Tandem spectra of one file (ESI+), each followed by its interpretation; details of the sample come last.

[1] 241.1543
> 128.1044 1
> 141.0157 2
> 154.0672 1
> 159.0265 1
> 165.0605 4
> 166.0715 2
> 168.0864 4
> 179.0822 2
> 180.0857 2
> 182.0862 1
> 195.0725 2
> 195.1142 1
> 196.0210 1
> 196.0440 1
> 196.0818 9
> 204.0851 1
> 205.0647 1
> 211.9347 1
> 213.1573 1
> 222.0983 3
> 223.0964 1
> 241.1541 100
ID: Ion formula probably C12H21N2O3+. Retention 22 s.

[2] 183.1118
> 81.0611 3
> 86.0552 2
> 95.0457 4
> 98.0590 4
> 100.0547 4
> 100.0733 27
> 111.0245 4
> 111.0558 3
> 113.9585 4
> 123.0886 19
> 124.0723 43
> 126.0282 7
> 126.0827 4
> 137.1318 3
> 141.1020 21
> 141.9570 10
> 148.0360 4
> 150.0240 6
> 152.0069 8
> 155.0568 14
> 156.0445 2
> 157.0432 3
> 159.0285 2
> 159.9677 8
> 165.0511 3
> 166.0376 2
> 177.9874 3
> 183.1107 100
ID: Ion formula C9H15N2O2+; adduct and structure open. A better scan would help confirm this. Retention 34 s.

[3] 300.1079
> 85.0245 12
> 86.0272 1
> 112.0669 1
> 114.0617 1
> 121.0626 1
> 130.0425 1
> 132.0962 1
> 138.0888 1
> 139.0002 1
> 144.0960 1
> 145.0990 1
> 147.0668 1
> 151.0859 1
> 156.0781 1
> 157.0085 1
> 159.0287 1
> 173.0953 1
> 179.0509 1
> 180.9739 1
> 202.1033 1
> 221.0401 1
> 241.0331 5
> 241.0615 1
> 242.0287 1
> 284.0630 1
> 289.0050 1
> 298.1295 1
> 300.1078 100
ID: Ion formula probably C13H18NO7+. A better scan would help confirm this. Retention 25 s.

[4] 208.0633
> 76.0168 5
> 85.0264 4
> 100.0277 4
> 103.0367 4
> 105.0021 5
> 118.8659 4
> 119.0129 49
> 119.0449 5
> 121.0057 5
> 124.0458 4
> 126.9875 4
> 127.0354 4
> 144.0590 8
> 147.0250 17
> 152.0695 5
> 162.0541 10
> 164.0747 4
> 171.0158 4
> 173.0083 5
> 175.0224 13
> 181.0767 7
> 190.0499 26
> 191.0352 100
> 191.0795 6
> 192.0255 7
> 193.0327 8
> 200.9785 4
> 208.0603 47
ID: Ion formula C7H14NO4S+; adduct and structure open. A better scan would help confirm this. Retention 24 s.

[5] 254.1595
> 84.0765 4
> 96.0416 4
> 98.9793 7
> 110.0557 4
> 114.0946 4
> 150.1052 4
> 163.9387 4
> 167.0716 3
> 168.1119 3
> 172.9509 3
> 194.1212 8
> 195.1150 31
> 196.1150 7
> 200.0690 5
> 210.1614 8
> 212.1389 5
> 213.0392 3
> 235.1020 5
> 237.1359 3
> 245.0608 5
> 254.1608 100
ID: Ion formula C11H20N5O2+; adduct and structure open. A better scan would help confirm this. Retention 35 s.

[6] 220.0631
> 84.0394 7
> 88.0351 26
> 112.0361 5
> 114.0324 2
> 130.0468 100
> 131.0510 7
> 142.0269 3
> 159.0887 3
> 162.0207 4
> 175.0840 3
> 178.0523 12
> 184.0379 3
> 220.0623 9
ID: Ion formula C8H14NO4S+; adduct and structure open. A better scan would help confirm this. Some main peaks are unassigned, so the spectrum may be mixed. Retention 30 s.

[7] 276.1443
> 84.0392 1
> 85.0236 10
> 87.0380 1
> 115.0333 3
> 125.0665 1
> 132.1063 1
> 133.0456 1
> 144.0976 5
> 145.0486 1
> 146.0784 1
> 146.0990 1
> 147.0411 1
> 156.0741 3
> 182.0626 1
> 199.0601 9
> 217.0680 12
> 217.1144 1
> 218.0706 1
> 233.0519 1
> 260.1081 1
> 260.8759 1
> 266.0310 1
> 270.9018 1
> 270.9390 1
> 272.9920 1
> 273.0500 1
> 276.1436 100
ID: Ion formula probably C12H22NO6+. Retention 28 s.

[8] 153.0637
> 92.0448 1
> 136.0368 35 C5H7NNaO2+ loss of NH3
> 137.0394 2
> 153.0635 100 precursor
ID: Ion formula probably C5H10N2NaO2+. A better scan would help confirm this. (p = 0.80). Retention 27 s.

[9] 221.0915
> 88.0343 15
> 112.0364 3
> 127.0343 6
> 130.0478 28 C5H8NO3+ loss of C6H5N
> 130.0604 30
> 131.0629 3
> 132.0419 20
> 145.0479 32
> 148.0761 2
> 157.0735 24
> 158.0581 45 C10H8NO+ loss of CH5NO2
> 159.0638 4
> 159.0917 8 C10H11N2+ loss of CH2O3
> 162.0219 2
> 175.0850 100 C10H11N2O+ loss of CH2O2
> 176.0828 10
> 178.0512 4
> 186.0536 5 C11H8NO2+ loss of H2O + NH3
> 203.0457 3
> 203.0802 88 C11H11N2O2+ loss of H2O
> 204.0668 9
> 205.0525 37
> 206.0703 3
> 221.0915 73 precursor
ID: Likely formula C11H12N2O3 ([M+H]+, ion C11H13N2O3+). (p = 0.86). Retention 28 s.

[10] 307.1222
> 122.0666 7
> 139.0330 2
> 144.0453 17
> 145.0509 6
> 153.0683 4
> 164.0801 100 C8H10N3O+ loss of C6H9NOS
> 165.0814 9
> 175.0183 4
> 244.1512 22
> 245.1573 3
> 290.1410 2
> 303.0278 5
> 307.1215 35 precursor
ID: Likely formula C14H19N4O2S ([M]+, ion C14H19N4O2S+). Class: Diazines. A better scan would help confirm this. (p = 0.90). Retention 34 s.
Possible structures for C14H19N4O2S [M]+ (probability): 18% CC(=O)Nc1nc(C)ncc1C[n+]1csc(CCO)c1C (in silico); 8% CC(=O)OCCc1sc[n+](Cc2cnc(C)nc2N)c1C; 3% CC(=O)Nc1ccc(C[n+]2csc(CCO)c2C)c(N)n1; 71% none of these

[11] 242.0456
> 88.0362 4
> 108.9562 5
> 119.0566 5
> 123.0170 6
> 124.0240 4
> 130.0886 3
> 132.0057 6
> 139.0219 28 C7H7OS+ loss of CH6NNaO3
> 143.0289 5
> 146.0986 5
> 147.0581 5
> 147.0777 19 C8H12NaO+ loss of HNO3S
> 152.0296 100 C5H7NNaO3+ loss of C3H6OS
> 153.0302 6
> 164.1072 55
> 167.0456 3
> 171.0045 4
> 181.0912 6
> 182.0588 5
> 185.0337 6
> 196.0958 8
> 198.0580 4
> 201.0084 40
> 202.0058 5
> 203.0009 4
> 216.0041 4
> 226.1285 4
> 242.0448 23 precursor
ID: Likely formula C8H13NO4S ([M+Na]+, ion C8H13NNaO4S+). Class: Carboxylic acids and derivatives. A better scan would help confirm this. (p = 0.85). Retention 30 s.

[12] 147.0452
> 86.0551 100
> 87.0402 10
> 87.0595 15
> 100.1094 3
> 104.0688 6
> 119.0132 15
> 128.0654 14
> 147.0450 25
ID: Mass differences fit C2H4 to 119.0132. Retention 28 s.

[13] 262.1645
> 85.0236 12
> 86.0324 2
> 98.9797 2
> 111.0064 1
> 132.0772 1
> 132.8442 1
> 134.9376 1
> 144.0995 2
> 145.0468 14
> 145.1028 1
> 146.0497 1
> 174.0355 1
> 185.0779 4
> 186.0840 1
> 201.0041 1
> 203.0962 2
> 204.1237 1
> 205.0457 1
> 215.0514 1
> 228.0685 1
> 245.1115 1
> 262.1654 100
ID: Ion formula probably C12H24NO5+. Retention 31 s.

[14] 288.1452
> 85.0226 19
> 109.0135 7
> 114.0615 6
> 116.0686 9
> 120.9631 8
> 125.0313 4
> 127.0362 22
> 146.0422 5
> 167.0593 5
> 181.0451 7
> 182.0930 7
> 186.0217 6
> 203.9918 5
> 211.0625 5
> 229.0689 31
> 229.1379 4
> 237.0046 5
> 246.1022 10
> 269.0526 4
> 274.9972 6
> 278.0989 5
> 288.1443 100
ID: Mass differences fit C3H9N to 229.0689. Small ions: 116.0686 C5H10NO2+. Retention 35 s.

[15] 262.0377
> 85.0246 4
> 119.0449 3
> 123.0421 2
> 136.0727 26
> 137.0749 2
> 147.0418 3
> 165.0522 7 C9H9O3+ loss of H3NO3S
> 182.0790 6 C9H12NO3+ loss of SO3
> 202.9988 3
> 216.0320 100 C8H10NO4S+ loss of CH2O2
> 217.0337 10
> 218.0304 4
> 245.0129 4 C9H9O6S+ loss of NH3
> 262.0378 43 precursor
ID: Likely tyrosine O-sulfate, NC(Cc1ccc(OS(=O)(=O)O)cc1)C(=O)O (C9H11NO6S, [M+H]+). Class: Carboxylic acids and derivatives. (p = 0.73). Retention 23 s.
Possible structures for C9H11NO6S [M+H]+ (probability): 73% tyrosine O-sulfate, NC(Cc1ccc(OS(=O)(=O)O)cc1)C(=O)O; 27% none of these

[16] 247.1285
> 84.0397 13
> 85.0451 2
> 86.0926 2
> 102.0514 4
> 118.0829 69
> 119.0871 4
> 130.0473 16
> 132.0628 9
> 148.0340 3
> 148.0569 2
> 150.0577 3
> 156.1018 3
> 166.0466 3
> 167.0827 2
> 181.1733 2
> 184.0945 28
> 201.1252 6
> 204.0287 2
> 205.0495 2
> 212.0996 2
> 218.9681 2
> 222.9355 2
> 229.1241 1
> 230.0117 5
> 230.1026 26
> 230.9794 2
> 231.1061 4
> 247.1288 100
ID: Ion formula C10H19N2O5+; adduct and structure open. A better scan would help confirm this. Retention 37 s.

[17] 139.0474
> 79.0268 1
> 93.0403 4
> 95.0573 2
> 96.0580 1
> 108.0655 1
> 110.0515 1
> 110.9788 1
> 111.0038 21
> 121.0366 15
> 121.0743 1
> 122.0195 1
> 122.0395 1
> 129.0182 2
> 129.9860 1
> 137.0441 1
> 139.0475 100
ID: Ion formula C4H8N2NaO2+; adduct and structure open. A better scan would help confirm this. Retention 19 s.

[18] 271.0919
> 115.0342 3
> 122.0214 9 C6H4NO2+ loss of C5H11NO4
> 133.0476 10 C5H9O4+ loss of C6H6N2O2
> 139.0478 100
> 140.0302 8
> 140.0513 10
> 141.0554 2
> 271.0906 23 precursor
ID: Likely formula C11H14N2O6 ([M+H]+, ion C11H15N2O6+). (p = 0.83). Retention 30 s.
Possible structures for C11H14N2O6 [M+H]+ (probability): 14% 1 Beta-ribofuranosylpyridin-4-one 3-carboxamide, NC(=O)c1cn(C2OC(CO)C(O)C2O)ccc1=O; 6% NC(=O)c1cccn(C2OC(CO)C(O)C2O)c1=O; 80% none of these

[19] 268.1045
> 97.0235 3
> 97.0609 2
> 114.0630 5
> 121.0317 4
> 121.0508 3
> 125.0291 2
> 133.0488 5
> 136.0592 100 C4H10NO4+ loss of C6H4N4
> 137.0437 49 C5H5N4O+ loss of C5H9NO3
> 139.0450 5
> 139.0641 4
> 146.0623 3
> 154.9425 2
> 183.0631 5
> 193.0021 4
> 193.0499 3
> 195.0263 2
> 199.0282 3
> 207.9490 3
> 221.0464 3
> 224.1101 3
> 224.1439 4
> 225.0905 3
> 231.0307 3
> 241.0113 2
> 246.0312 3
> 246.9972 3
> 268.1024 36 precursor
ID: Tentatively Adenosine, Nc1ncnc2c1ncn2C1OC(CO)C(O)C1O or a related isomer (C10H13N5O4, [M+H]+). Class: Purine nucleosides. (p = 0.56). Retention 26 s.
Possible structures for C10H13N5O4 [M+H]+ (probability): 26% Adenosine, Nc1ncnc2c1ncn2C1OC(CO)C(O)C1O; 5% 2-(6-aminopurin-9-yl)-5-methoxyoxolane-3,4-diol, COC1OC(n2cnc3c(N)ncnc32)C(O)C1O; 69% none of these

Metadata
Organism: Homo sapiens
Mass spectrometer: maXis
Clinical group: healthy
Material: urine
Project: DrugMetabolism
MassIVE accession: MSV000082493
